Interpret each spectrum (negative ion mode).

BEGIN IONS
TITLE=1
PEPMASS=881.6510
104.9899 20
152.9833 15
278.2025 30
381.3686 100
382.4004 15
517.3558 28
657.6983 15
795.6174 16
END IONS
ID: Tentative composition C54H89O9-. A better scan would help confirm this. Eluted at 5.7 min. Collision energy 20.

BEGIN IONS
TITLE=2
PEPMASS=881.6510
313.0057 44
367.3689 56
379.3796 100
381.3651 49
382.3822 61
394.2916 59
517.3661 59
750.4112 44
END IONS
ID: Tentative composition C54H89O9-. A better scan would help confirm this. Eluted at 5.7 min. Collision energy 20.

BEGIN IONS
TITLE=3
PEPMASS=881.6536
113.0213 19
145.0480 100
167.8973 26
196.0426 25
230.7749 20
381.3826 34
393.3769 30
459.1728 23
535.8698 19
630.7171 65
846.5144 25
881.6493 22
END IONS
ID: Tentative composition C54H89O9-. A better scan would help confirm this. Some main peaks are unassigned, so the spectrum may be mixed. Eluted at 5.7 min. Collision energy 20.

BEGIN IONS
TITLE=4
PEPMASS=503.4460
230.2187 4
459.4586 100 C32H59O- (loss of CO2)
460.4566 26
461.4328 32 C31H57O2- (loss of C2H2O)
462.4361 7
503.4515 28 precursor
END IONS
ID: C33H59O3-; most likely C33H60O3 as [M-H]-. No structure assigned. (p = 0.81). Eluted at 5.8 min. Collision energy 20.
Structure candidates for C33H60O3 [M-H]-, most likely first: CCCCCCCCCCCCCCCCCCCCCCCCCCCCc1cc(O)cc(=O)o1 (in silico): 0.14; other: 0.86

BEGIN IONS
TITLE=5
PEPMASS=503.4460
459.4565 100 C32H59O- (loss of CO2)
460.4627 41
461.4402 29
462.4424 6
503.4451 19 precursor
END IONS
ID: C33H59O3-; most likely C33H60O3 as [M-H]-. No structure assigned. (p = 0.82). Eluted at 5.8 min. Collision energy 20.
Structure candidates for C33H60O3 [M-H]-, most likely first: CCCCCCCCCCCCCCCCCCCCCCCCCCCCc1cc(O)cc(=O)o1 (in silico): 0.14; other: 0.86

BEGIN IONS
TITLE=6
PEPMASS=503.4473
421.4402 6 C29H57O- (loss of C4H2O2)
459.4561 100 C32H59O- (loss of CO2)
460.4615 34
461.4373 34 C31H57O2- (loss of C2H2O)
503.4516 34 precursor
END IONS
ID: C33H59O3-; most likely C33H60O3 as [M-H]-. No structure assigned. (p = 0.82). Eluted at 5.8 min. Collision energy 20.
Structure candidates for C33H60O3 [M-H]-, most likely first: CCCCCCCCCCCCCCCCCCCCCCCCCCCCc1cc(O)cc(=O)o1 (in silico): 0.14; other: 0.86

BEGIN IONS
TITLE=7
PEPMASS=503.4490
280.1589 4
419.4279 3
459.4541 100 C32H59O- (loss of CO2)
460.4627 51
460.6862 4
461.4189 10
461.4546 27
462.4261 3
462.4545 8
503.4441 27 precursor
END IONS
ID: C33H59O3-; most likely C33H60O3 as [M-H]-. No structure assigned. A better scan would help confirm this. (p = 0.76). Eluted at 5.8 min. Collision energy 20.
Structure candidates for C33H60O3 [M-H]-, most likely first: CCCCCCCCCCCCCCCCCCCCCCCCCCCCc1cc(O)cc(=O)o1 (in silico): 0.10; other: 0.90

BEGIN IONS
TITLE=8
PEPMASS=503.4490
459.4548 100 C32H59O- (loss of CO2)
459.5364 7
460.4591 49
461.4449 35
462.4319 3
462.4584 5
503.4512 23 precursor
END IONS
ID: C33H59O3-; most likely C33H60O3 as [M-H]-. No structure assigned. A better scan would help confirm this. (p = 0.76). Eluted at 5.8 min. Collision energy 20.
Structure candidates for C33H60O3 [M-H]-, most likely first: CCCCCCCCCCCCCCCCCCCCCCCCCCCCc1cc(O)cc(=O)o1 (in silico): 0.10; other: 0.90

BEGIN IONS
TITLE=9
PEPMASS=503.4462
419.4272 4
459.4560 100 C32H59O- (loss of CO2)
460.4568 32
461.4387 12 C31H57O2- (loss of C2H2O)
462.4359 6
503.4447 28 precursor
END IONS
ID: C33H59O3-; most likely C33H60O3 as [M-H]-. No structure assigned. (p = 0.82). Eluted at 5.8 min. Collision energy 20.
Structure candidates for C33H60O3 [M-H]-, most likely first: CCCCCCCCCCCCCCCCCCCCCCCCCCCCc1cc(O)cc(=O)o1 (in silico): 0.14; other: 0.86

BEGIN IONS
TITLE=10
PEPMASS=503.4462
459.4548 100 C32H59O- (loss of CO2)
459.7258 3
460.2517 10
460.4592 55
460.9919 5
461.4444 34
461.4692 9
462.4417 6
503.4492 42 precursor
END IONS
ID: C33H59O3-; most likely C33H60O3 as [M-H]-. No structure assigned. A better scan would help confirm this. (p = 0.76). Eluted at 5.8 min. Collision energy 20.
Structure candidates for C33H60O3 [M-H]-, most likely first: CCCCCCCCCCCCCCCCCCCCCCCCCCCCc1cc(O)cc(=O)o1 (in silico): 0.10; other: 0.90

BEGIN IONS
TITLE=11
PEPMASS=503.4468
419.4387 4
459.4551 100 C32H59O- (loss of CO2)
460.4596 37
461.4351 34 C31H57O2- (loss of C2H2O)
461.4747 6
462.4467 10
463.4477 4
503.4445 41 precursor
END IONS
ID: C33H59O3-; most likely C33H60O3 as [M-H]-. No structure assigned. (p = 0.80). Eluted at 5.8 min. Collision energy 20.
Structure candidates for C33H60O3 [M-H]-, most likely first: CCCCCCCCCCCCCCCCCCCCCCCCCCCCc1cc(O)cc(=O)o1 (in silico): 0.14; other: 0.86

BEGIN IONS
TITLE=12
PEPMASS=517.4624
433.4405 7 C30H57O- (loss of C4H4O2)
473.4760 100 C33H61O- (loss of CO2)
474.4648 56
474.7274 14
475.4427 16
476.4661 12
517.4632 34 precursor
END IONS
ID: C34H61O3-; most likely C34H62O3 as [M-H]-. No structure assigned. A better scan would help confirm this. (p = 0.92). Eluted at 6.0 min. Collision energy 20.
Structure candidates for C34H62O3 [M-H]-, most likely first: CCCCCCCCCCCCCCCCCCCCCCCCCCCCCc1cc(O)cc(=O)o1 (in silico): 0.12; CCCCCCCCCCCCCCCCCCCCCCCCCCC(C)Cc1cc(O)cc(=O)o1 (in silico): 0.03; other: 0.85

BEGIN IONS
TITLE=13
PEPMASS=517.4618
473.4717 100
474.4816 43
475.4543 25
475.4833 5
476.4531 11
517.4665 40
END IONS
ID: Precursor loses C2H2O to 475.4543, CO2 to 473.4717. Eluted at 6.0 min. Collision energy 20.

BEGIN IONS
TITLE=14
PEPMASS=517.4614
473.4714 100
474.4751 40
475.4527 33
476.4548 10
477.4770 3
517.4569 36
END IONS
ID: Precursor loses C2H2O to 475.4527, CO2 to 473.4714. Eluted at 6.0 min. Collision energy 20.

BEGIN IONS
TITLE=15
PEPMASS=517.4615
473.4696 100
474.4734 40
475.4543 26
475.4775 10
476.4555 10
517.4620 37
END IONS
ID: Precursor loses C2H2O to 475.4543, CO2 to 473.4696. Eluted at 6.1 min. Collision energy 20.

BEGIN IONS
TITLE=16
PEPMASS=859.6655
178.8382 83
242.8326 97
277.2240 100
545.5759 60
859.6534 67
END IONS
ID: Tentative composition C52H91O9-. A better scan would help confirm this. Some main peaks are unassigned, so the spectrum may be mixed. Eluted at 6.2 min. Collision energy 20.

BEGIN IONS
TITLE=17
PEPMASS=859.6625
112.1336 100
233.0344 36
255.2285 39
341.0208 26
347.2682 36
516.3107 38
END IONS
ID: Tentative composition C52H91O9-. A better scan would help confirm this. Some main peaks are unassigned, so the spectrum may be mixed. Eluted at 6.2 min. Collision energy 20.

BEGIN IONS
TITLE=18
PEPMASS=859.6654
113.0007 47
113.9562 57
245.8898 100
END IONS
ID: Tentative composition C52H91O9-. A better scan would help confirm this. Some main peaks are unassigned, so the spectrum may be mixed. Eluted at 6.2 min. Collision energy 20.

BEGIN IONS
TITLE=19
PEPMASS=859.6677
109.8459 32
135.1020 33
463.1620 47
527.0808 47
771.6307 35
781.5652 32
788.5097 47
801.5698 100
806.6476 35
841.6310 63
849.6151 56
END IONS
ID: Tentative composition C52H91O9-. A better scan would help confirm this. Some main peaks are unassigned, so the spectrum may be mixed. Eluted at 6.2 min. Collision energy 20.

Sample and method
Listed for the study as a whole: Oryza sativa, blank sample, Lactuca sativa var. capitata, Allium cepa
MS platform: Waters Xevo G2 Q-Tof
Sample: tissue: leaf, stem; organism: Eutrema japonicum
Project: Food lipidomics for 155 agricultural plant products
